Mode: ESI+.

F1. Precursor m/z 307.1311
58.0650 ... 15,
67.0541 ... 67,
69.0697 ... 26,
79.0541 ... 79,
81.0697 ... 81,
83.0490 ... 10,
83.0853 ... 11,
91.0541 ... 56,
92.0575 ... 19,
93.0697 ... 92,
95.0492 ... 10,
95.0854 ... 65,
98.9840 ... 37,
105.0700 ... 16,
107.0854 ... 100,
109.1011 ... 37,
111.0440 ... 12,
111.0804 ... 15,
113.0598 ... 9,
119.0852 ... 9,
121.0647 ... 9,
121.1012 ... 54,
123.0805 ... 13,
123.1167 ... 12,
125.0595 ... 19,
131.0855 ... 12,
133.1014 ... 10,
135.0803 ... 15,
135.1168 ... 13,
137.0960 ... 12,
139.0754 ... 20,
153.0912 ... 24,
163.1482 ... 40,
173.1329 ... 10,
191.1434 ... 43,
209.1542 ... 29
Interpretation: Precursor loses H3PO4 to 209.1542. Fragments with one fitting formula: 173.1329 C13H17+, 163.1482 C12H19+, 153.0912 C9H13O2+, 137.0960 C9H13O+, 135.1168 C10H15+, 135.0803 C9H11O+, 133.1014 C10H13+, 131.0855 C10H11+, 125.0595 C7H9O2+, 123.1167 C9H15+, 123.0805 C8H11O+, 121.1012 C9H13+, 121.0647 C8H9O+, 119.0852 C9H11+, 113.0598 C6H9O2+, 111.0804 C7H11O+, 111.0440 C6H7O2+, 109.1011 C8H13+, 107.0854 C8H11+, 105.0700 C8H9+, 95.0854 C7H11+, 95.0492 C6H7O+, 93.0697 C7H9+, 91.0541 C7H7+, 83.0853 C6H11+, 83.0490 C5H7O+, 81.0697 C6H9+, 79.0541 C6H7+, 69.0697 C5H9+, 67.0541 C5H7+, 58.0650 C3H8N+. Possible markers: 91.0541 (benzyl or tropylium). It comes off at 388 s.

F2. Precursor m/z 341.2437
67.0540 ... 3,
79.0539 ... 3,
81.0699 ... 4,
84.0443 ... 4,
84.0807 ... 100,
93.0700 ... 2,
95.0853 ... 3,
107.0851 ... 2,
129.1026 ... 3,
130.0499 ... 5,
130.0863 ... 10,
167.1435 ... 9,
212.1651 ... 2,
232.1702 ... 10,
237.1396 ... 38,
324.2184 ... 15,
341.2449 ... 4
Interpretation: Likely the lipid FA 13:1 amide of glutamine (C18H32N2O4, [M+H]+). (p = 0.76). It comes off at 388 s.
Fragment ions: 81.0699 = C6H9+; 84.0443 = C4H6NO+; 84.0807 = C5H10N+; 130.0499 = C5H8NO3+; 130.0863 = C6H12NO2+; 167.1435 = C11H19O+; 232.1702 = C15H22NO+; 341.2449 = C18H33N2O4+ (precursor)

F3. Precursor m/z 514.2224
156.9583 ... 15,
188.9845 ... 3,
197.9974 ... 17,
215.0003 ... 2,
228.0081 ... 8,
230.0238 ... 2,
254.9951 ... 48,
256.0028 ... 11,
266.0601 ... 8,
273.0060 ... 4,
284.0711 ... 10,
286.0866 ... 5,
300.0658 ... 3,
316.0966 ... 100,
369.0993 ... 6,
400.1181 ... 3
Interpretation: Candidate ion formulas, none certain: C23H36N3O8S+ (100% of fragment height). It comes off at 388 s.

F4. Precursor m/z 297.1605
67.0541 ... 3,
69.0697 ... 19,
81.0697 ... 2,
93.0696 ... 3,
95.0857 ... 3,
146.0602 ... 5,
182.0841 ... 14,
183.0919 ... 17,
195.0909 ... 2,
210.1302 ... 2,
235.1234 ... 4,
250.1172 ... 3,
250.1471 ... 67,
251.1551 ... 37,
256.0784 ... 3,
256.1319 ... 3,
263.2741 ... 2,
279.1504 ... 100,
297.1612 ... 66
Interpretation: Likely formula C18H20N2O2 ([M+H]+, ion C18H21N2O2+). (p = 0.79). It comes off at 388 s.
Fragment ions: 69.0697 = C5H9+; 146.0602 = C9H8NO+; 182.0841 = C12H10N2+•; 183.0919 = C12H11N2+; 250.1471 = C17H18N2+•; 251.1551 = C17H19N2+; 297.1612 = C18H21N2O2+ (precursor)
Ranked candidates for C18H20N2O2 [M+H]+: CC12CCC(c3c(C(=O)O)nn(-c4ccccc4)c31)C2(C)C (0.38); something else (0.62)

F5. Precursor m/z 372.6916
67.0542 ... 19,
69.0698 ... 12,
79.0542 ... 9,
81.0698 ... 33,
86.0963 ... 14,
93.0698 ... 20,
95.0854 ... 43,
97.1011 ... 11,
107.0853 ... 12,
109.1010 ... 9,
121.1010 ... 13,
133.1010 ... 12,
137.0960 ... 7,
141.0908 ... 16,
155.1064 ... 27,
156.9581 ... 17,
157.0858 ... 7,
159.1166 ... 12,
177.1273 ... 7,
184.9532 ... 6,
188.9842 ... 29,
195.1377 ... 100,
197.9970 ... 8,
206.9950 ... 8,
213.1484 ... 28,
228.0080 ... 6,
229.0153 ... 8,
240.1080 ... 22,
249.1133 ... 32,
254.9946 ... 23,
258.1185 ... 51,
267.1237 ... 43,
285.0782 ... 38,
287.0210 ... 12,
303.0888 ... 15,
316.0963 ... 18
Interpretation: Fragments with one fitting formula: 159.1166 C12H15+, 157.0858 C8H13O3+, 155.1064 C9H15O2+, 141.0908 C8H13O2+, 137.0960 C9H13O+, 133.1010 C10H13+, 121.1010 C9H13+, 109.1010 C8H13+, 107.0853 C8H11+, 97.1011 C7H13+, 95.0854 C7H11+, 93.0698 C7H9+, 86.0963 C5H12N+, 81.0698 C6H9+, 79.0542 C6H7+, 69.0698 C5H9+, 67.0542 C5H7+. It comes off at 389 s.

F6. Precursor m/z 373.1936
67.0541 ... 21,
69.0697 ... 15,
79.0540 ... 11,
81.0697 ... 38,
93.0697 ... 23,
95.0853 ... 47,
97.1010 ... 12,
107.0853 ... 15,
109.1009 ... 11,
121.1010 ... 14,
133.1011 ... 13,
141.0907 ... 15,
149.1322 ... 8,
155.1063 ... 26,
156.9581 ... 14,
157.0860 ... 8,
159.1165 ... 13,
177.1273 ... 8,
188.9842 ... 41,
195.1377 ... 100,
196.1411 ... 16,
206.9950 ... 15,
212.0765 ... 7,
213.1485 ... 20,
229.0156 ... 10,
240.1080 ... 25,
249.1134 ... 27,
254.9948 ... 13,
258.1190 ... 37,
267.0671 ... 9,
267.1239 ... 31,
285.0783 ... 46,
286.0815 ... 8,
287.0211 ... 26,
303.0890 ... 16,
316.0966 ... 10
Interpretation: Fragments with one fitting formula: 159.1165 C12H15+, 157.0860 C8H13O3+, 155.1063 C9H15O2+, 149.1322 C11H17+, 141.0907 C8H13O2+, 133.1011 C10H13+, 121.1010 C9H13+, 109.1009 C8H13+, 107.0853 C8H11+, 97.1010 C7H13+, 95.0853 C7H11+, 93.0697 C7H9+, 81.0697 C6H9+, 79.0540 C6H7+, 69.0697 C5H9+, 67.0541 C5H7+. It comes off at 389 s.

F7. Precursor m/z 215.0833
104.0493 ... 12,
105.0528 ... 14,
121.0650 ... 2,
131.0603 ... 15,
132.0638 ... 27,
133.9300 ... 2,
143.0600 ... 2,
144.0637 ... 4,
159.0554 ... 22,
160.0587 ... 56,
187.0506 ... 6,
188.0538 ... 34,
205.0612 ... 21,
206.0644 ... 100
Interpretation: Fragments with one fitting formula: 131.0603 C8H7N2+, 104.0493 C7H6N+. It comes off at 391 s.

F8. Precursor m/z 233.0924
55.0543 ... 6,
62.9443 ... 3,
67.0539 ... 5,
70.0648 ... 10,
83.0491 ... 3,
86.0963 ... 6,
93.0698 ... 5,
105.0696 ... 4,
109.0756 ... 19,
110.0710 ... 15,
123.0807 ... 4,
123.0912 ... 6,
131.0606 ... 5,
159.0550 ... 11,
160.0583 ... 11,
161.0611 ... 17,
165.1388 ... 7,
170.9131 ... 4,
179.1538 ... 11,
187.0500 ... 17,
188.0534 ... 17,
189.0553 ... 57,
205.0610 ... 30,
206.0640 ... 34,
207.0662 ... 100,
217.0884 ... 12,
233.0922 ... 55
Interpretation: Ion formula C12H13N2O3+; adduct and structure open. This scan alone may not settle the call. It comes off at 391 s.

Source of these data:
Organism: Streptomyces coelicolor
MS platform: Orbitrap ID-X
Extract: butanol
Method: Orbitrap ID-X LC-MS/MS
Data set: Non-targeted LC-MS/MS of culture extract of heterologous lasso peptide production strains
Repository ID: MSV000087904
